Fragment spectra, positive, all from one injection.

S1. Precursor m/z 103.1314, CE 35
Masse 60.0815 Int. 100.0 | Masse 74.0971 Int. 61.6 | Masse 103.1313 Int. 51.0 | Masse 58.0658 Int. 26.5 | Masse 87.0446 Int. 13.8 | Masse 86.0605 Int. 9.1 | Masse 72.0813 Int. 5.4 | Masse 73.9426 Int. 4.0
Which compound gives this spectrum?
Ion formula probably C6H16N+. What was isolated is the M+1 isotope of that ion. Confidence 0.58. Elutes at 795 s.

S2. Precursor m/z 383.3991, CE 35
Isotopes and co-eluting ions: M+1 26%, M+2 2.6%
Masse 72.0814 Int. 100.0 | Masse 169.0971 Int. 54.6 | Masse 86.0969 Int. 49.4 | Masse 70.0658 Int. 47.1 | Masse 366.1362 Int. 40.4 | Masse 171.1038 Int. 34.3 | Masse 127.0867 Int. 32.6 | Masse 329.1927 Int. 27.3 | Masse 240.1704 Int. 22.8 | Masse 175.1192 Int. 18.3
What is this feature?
Ion formula probably C24H51N2O+. Another ion of the same compound would help confirm this. Elutes at 778 s.

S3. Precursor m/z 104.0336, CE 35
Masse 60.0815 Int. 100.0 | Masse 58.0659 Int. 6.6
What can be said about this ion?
Ion formula probably C3H6NO3+. The spectrum may be mixed. Elutes at 809 s.

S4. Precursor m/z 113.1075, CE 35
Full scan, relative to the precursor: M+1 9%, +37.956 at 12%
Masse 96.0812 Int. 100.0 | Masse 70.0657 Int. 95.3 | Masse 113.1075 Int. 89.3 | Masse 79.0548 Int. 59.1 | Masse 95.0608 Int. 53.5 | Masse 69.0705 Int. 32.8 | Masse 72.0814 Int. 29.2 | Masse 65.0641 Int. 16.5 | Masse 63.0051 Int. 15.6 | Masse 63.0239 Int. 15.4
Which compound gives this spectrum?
Ion formula probably C6H13N2+. Another ion of the same compound would help confirm this. Confidence 0.86. Elutes at 795 s.
Fragment ions: 69.0705 C5H9+ (loss of CH4N2); 70.0657 C4H8N+ (loss of C2H5N); 72.0814 C4H10N+ (loss of C2H3N); 96.0812 C6H10N+ (loss of NH3); 113.1075 C6H13N2+ (precursor)

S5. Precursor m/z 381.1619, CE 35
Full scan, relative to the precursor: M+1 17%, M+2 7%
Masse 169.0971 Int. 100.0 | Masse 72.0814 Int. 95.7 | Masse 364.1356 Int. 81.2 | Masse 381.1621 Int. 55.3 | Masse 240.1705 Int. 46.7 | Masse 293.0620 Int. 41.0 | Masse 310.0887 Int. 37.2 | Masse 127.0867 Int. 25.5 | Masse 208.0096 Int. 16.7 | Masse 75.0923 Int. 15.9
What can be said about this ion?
Ion formula probably C14H29N4O4S2+. Confidence 0.59. Elutes at 779 s.
Fragment ions: 72.0814 C4H10N+; 75.0923 C3H11N2+; 127.0867 C6H11N2O+; 169.0971 C8H13N2O2+; 208.0096 C6H10NO3S2+; 240.1705 C12H22N3O2+; 293.0620 C10H17N2O4S2+ (loss of C4H12N2); 310.0887 C10H20N3O4S2+ (loss of C4H9N); 364.1356 C14H26N3O4S2+ (loss of NH3); 381.1621 C14H29N4O4S2+ (precursor)

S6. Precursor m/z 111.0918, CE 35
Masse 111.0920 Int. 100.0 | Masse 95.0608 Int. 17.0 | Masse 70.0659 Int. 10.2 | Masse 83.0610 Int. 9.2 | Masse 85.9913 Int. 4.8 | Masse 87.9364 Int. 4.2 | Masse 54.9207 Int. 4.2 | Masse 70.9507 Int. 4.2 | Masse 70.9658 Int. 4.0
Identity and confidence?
The ion is C6H11N2+. This scan alone may not settle the call. Confidence 0.98. Elutes at 782 s.
Fragment ions: 70.0659 C4H8N+ (loss of C2H3N); 83.0610 C4H7N2+ (loss of C2H4); 95.0608 C5H7N2+ (loss of CH4); 111.0920 C6H11N2+ (precursor)

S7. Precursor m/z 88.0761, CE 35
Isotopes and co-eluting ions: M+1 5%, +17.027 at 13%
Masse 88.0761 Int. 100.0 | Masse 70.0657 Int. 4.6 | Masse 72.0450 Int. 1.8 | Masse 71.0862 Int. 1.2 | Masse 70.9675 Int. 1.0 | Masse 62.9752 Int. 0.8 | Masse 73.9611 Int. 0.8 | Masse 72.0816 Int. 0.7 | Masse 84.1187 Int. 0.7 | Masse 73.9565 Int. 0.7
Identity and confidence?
Mass differences fit H2O to 70.0657. Tentative formulas, best first: C4H10NO+ (44% of fragment height). If right, neutral C4H9NO, [M+H]+. Under C4H10NO+: main product ions: 72.0450 C3H6NO+, 70.0657 C4H8N+. Elutes at 812 s.

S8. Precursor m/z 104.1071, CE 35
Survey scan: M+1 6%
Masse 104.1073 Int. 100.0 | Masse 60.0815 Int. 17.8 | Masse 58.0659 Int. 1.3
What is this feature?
Best structure, with high confidence: Choline, C[N+](C)(C)CCO (C5H14NO, [M]+). Likely class: Organonitrogen compounds. Confidence 0.93. Elutes at 806 s.
Ranked candidates for C5H14NO [M]+: Choline, C[N+](C)(C)CCO (0.93); other (0.07)
Fragment ions: 58.0659 C3H8N+ dimethyliminium; 60.0815 C3H10N+ protonated trimethylamine; 104.1073 C5H14NO+ (precursor)

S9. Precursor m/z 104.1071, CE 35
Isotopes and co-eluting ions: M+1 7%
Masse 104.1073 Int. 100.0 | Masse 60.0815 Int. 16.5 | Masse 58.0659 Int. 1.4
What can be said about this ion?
Ion formula probably C5H14NO+. Confidence 0.70. Elutes at 817 s.
Fragment ions: 58.0659 C3H8N+ (loss of C2H6O); 60.0815 C3H10N+ (loss of C2H4O); 104.1073 C5H14NO+ (precursor)

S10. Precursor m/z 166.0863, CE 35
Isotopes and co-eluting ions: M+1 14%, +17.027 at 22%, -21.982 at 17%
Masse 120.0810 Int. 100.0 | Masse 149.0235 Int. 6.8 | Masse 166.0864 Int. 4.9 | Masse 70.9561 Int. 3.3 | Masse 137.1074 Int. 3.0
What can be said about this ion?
Tentatively Phenylalanine, NC(Cc1ccccc1)C(=O)O (C9H11NO2, [M+H]+). Confidence 0.52. Elutes at 777 s.
Ranked candidates for C9H11NO2 [M+H]+: Phenylalanine, NC(Cc1ccccc1)C(=O)O (0.52); other (0.48)
Fragment ions: 120.0810 C8H10N+ (loss of CH2O2); 166.0864 C9H12NO2+ (precursor)

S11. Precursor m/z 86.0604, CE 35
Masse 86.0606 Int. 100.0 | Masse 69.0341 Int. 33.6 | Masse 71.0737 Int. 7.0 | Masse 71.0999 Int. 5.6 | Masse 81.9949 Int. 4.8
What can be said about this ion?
Ion formula probably C4H8NO+. Confidence 0.54. Elutes at 817 s.
Fragment ions: 69.0341 C4H5O+ (loss of NH3); 86.0606 C4H8NO+ (precursor)

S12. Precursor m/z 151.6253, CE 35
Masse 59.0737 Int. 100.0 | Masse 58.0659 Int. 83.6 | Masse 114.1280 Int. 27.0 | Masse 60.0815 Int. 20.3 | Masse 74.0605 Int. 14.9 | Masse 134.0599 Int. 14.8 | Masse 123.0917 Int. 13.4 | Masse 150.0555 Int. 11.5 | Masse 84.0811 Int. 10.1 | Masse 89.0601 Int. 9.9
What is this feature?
No confident match or formula. Elutes at 812 s.

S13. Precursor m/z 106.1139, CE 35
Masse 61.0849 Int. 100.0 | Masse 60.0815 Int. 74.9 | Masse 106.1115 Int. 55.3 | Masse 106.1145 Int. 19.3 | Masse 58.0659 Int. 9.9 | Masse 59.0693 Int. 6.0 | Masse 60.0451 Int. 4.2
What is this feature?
Not annotated. The spectrum may be mixed. Elutes at 811 s.

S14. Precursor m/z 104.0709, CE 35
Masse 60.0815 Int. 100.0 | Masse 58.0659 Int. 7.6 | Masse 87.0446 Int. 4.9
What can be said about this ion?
Ion C4H10NO2+, likely [M+H]+ of C4H9NO2; structure open. Confidence 0.74. The spectrum may be mixed. Elutes at 799 s.
Fragment ions: 58.0659 C3H8N+ (loss of CH2O2); 60.0815 C3H10N+ (loss of CO2); 87.0446 C4H7O2+ (loss of NH3)

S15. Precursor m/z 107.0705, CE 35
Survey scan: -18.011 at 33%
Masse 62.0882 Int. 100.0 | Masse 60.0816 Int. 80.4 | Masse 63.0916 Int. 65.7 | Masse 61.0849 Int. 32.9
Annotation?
Ion formula probably C4H11O3+. Possibly formed in the source. Elutes at 816 s.

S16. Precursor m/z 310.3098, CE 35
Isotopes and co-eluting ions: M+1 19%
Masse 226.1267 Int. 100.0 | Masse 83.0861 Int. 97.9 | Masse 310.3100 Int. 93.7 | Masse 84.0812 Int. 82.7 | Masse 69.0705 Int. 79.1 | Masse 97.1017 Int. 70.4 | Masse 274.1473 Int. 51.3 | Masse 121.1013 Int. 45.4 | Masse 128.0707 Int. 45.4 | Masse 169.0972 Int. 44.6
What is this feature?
The ion is C20H40NO+. Confidence 0.99. Elutes at 793 s.
Fragment ions: 69.0705 C5H9+; 83.0861 C6H11+; 84.0812 C5H10N+; 97.1017 C7H13+; 121.1013 C9H13+; 310.3100 C20H40NO+ (precursor)

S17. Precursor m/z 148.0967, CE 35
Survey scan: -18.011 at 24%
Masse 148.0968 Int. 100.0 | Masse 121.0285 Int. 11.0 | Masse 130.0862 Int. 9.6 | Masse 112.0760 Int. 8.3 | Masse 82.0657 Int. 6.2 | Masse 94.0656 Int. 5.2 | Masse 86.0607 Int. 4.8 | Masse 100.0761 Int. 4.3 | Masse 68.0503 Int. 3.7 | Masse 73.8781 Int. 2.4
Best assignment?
The ion is C6H14NO3+. Confidence 1.00. Elutes at 784 s.
Fragment ions: 68.0503 C4H6N+ (loss of C2H8O3); 82.0657 C5H8N+ (loss of CH6O3); 86.0607 C4H8NO+ (loss of C2H6O2); 94.0656 C6H8N+ (loss of 3 H2O); 100.0761 C5H10NO+ (loss of CH4O2); 112.0760 C6H10NO+ (loss of 2 H2O); 130.0862 C6H12NO2+ (loss of H2O); 148.0968 C6H14NO3+ (precursor)

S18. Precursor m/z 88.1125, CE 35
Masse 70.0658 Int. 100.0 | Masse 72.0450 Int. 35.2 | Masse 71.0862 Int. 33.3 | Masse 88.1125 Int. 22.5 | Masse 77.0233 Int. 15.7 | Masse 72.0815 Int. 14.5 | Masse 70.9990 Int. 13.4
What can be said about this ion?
Ion formula probably C5H14N+. The spectrum may be mixed. Elutes at 807 s.

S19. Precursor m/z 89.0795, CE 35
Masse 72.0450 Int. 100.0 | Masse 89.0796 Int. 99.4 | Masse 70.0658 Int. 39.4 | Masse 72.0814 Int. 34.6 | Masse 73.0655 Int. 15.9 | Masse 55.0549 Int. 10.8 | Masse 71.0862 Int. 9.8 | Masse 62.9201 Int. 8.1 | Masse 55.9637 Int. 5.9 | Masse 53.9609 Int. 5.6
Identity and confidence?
No annotation. The spectrum may be mixed. Elutes at 791 s.

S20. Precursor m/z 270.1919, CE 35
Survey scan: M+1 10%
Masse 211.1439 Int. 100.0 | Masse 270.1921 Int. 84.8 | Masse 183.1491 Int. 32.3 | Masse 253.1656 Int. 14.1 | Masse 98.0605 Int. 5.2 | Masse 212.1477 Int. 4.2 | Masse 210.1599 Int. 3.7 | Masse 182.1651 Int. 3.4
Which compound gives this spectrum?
[M+H]+ of C12H23N5O2; a weak lead is cyclo(L-Leu-Arg), CC(C)CC1NC(=O)C(CCCNC(=N)N)NC1=O or something close to it. Likely class: Carboxylic acids and derivatives. Confidence 0.51. Elutes at 813 s.
Ranked candidates for C12H23N5O2 [M+H]+: cyclo(L-Leu-Arg), CC(C)CC1NC(=O)C(CCCNC(=N)N)NC1=O (0.36); CCC(C)C1NC(=O)C(CCCNC(=N)N)NC1=O (in silico) (0.08); other (0.56)
Fragment ions: 98.0605 C5H8NO+; 183.1491 C10H19N2O+ (loss of C2H5N3O); 211.1439 C11H19N2O2+ (loss of CH5N3); 253.1656 C12H21N4O2+ (loss of NH3); 270.1921 C12H24N5O2+ (precursor)

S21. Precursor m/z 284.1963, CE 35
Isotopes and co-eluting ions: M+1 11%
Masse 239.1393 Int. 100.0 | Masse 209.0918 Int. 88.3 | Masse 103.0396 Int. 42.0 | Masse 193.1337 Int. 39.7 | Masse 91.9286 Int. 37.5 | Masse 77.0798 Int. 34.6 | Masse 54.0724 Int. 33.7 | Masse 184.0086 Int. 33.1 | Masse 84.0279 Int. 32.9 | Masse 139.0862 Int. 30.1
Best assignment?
Ion formula probably C14H26N3O3+. This scan alone may not settle the call. Elutes at 799 s.

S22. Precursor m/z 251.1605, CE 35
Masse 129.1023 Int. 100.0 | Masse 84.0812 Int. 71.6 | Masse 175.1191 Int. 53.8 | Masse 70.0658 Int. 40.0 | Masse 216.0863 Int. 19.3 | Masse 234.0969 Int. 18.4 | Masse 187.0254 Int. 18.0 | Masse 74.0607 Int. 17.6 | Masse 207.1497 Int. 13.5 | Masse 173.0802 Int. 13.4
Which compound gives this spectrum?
By mass alone: 129.1023 C6H13N2O+, 84.0812 C5H10N+, 74.0607 C3H8NO+, 70.0658 C4H8N+. Elutes at 811 s.

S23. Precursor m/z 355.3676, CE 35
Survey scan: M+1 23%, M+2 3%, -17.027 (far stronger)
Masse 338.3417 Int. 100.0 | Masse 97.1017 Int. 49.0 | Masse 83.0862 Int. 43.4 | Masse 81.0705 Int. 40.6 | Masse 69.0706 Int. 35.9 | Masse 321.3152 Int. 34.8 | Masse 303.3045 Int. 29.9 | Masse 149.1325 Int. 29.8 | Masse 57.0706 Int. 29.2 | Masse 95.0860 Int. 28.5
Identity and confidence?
Ion C22H47N2O+, likely [M+NH4]+ of C22H43NO; structure open. Confidence 0.81. Elutes at 793 s.
Fragment ions: 57.0706 C4H9+; 69.0706 C5H9+; 81.0705 C6H9+; 83.0862 C6H11+; 95.0860 C7H11+; 97.1017 C7H13+; 149.1325 C11H17+; 338.3417 C22H44NO+ (loss of NH3)

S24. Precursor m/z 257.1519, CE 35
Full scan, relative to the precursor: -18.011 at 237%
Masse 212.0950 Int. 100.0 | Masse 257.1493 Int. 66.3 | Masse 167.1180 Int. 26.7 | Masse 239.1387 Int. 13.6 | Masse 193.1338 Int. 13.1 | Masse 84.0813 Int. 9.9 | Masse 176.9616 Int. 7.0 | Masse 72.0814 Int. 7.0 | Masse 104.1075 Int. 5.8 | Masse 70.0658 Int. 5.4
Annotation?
Mass differences fit C2H7N to 212.0950. By mass alone: 104.1075 C5H14NO+, 84.0813 C5H10N+, 72.0814 C4H10N+, 70.0658 C4H8N+. Elutes at 797 s.

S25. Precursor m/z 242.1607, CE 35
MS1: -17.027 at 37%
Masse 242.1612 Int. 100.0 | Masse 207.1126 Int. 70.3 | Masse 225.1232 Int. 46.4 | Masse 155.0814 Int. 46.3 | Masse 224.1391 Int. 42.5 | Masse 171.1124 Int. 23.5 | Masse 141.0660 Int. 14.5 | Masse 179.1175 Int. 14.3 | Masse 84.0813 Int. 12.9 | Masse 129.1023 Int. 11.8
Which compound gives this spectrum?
By mass alone: 141.0660 C6H9N2O2+, 129.1023 C6H13N2O+. Tentative formulas, best first: C10H20N5O2+ (70% of fragment height). Elutes at 791 s.

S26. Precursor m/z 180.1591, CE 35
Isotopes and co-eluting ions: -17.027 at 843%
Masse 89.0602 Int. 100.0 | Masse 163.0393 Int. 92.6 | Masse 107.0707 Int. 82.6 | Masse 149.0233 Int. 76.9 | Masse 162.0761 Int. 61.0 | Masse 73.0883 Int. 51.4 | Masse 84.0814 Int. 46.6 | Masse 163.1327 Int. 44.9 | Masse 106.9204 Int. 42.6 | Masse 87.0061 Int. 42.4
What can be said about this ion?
Ion formula probably C8H22NO3+. Some main peaks are unassigned, so the spectrum may be mixed. Elutes at 816 s.

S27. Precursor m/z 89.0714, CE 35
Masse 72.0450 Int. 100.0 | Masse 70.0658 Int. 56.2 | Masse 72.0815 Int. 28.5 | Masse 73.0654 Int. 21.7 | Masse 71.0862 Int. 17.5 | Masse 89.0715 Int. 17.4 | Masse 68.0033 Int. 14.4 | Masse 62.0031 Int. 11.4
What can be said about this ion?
Mass differences fit NH3 to 72.0450. By mass alone: 72.0450 C3H6NO+. The spectrum may be mixed. Elutes at 786 s.

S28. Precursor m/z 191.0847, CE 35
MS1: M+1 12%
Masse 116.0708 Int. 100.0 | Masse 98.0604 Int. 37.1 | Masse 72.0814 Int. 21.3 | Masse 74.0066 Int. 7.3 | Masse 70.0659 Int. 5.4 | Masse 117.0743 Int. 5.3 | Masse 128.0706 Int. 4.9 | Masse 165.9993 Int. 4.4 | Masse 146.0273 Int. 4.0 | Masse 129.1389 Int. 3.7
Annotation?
Tentative formulas, best first: C7H15N2O2S+ (70% of fragment height). If right, neutral C7H14N2O2S, [M+H]+. Under C7H15N2O2S+: peaks explained: 146.0273 C5H8NO2S+, 128.0706 C6H10NO2+, 116.0708 C5H10NO2+, 98.0604 C5H8NO+, 74.0066 C2H4NS+, 72.0814 C4H10N+, 70.0659 C4H8N+. Elutes at 780 s.

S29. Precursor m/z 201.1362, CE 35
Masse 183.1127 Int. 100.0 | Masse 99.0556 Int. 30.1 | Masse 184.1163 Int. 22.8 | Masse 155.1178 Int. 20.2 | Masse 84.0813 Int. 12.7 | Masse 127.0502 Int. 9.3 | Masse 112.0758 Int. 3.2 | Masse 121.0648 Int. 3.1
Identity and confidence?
By mass alone: 127.0502 C5H7N2O2+, 99.0556 C4H7N2O+, 84.0813 C5H10N+. The spectrum may be mixed. Elutes at 812 s.

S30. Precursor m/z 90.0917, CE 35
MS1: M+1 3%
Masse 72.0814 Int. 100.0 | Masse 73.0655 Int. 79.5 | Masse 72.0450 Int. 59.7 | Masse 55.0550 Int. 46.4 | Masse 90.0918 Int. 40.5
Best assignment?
Ion C4H12NO+, likely [M+H]+ of C4H11NO; structure open. Confidence 0.86. Elutes at 790 s.
Ranked candidates for C4H11NO [M+H]+: 4-Amino-1-butanol, NCCCCO (0.22); butan-2-yl(oxido)azanium, CCC(C)[NH2+][O-] (0.06); 1-aminobutan-2-ol, CCC(O)CN (0.06); Dimethylethanolamine, CN(C)CCO (0.04); 2-aminobutan-1-ol, CCC(N)CO (0.03); other (0.59)
Fragment ions: 55.0550 C4H7+ (loss of H2O + NH3); 72.0814 C4H10N+ (loss of H2O); 73.0655 C4H9O+ (loss of NH3); 90.0918 C4H12NO+ (precursor)

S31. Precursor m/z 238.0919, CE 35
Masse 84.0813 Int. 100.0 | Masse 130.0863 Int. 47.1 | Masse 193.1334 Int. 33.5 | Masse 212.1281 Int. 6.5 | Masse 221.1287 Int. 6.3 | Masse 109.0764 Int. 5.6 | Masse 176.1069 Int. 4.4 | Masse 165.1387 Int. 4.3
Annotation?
By mass alone: 130.0863 C6H12NO2+, 109.0764 C6H9N2+, 84.0813 C5H10N+. The spectrum may be mixed. Elutes at 816 s.

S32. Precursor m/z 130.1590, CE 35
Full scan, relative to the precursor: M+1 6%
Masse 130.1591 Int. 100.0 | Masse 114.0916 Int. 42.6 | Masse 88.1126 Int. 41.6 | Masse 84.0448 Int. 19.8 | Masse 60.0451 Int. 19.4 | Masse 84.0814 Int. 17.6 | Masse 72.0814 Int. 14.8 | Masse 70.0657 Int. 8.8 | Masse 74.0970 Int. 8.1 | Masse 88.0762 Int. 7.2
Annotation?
The ion is C8H20N+. Elutes at 789 s.

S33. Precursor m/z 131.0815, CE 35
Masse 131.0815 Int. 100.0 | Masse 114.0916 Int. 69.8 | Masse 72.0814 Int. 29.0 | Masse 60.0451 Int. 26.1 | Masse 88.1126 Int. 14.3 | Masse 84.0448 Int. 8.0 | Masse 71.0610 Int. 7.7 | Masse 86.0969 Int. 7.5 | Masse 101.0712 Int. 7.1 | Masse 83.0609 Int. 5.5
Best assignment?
Ion C5H11N2O2+, likely [M+H]+ of C5H10N2O2; structure open. The spectrum may be mixed. Elutes at 798 s.

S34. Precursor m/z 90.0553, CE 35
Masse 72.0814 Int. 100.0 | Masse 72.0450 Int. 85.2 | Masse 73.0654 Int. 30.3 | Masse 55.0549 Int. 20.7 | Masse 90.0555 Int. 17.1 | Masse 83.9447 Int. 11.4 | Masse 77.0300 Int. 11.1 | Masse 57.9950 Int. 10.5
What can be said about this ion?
Ion C3H8NO2+, likely [M+H]+ of C3H7NO2; structure open. Elutes at 804 s.

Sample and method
Organism or sample type: Bacteroides fragilis
Acquired on: Thermo Q-Exactive HF
Study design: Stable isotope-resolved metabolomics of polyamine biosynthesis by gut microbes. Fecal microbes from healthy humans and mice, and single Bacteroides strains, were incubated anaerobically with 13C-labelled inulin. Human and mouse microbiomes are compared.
Strain: ATCC 25285
Material: microbial cells
Time: 24 h
Treatment: 13C-labelled inulin tracer
Method: HILIC-HRMS
Title: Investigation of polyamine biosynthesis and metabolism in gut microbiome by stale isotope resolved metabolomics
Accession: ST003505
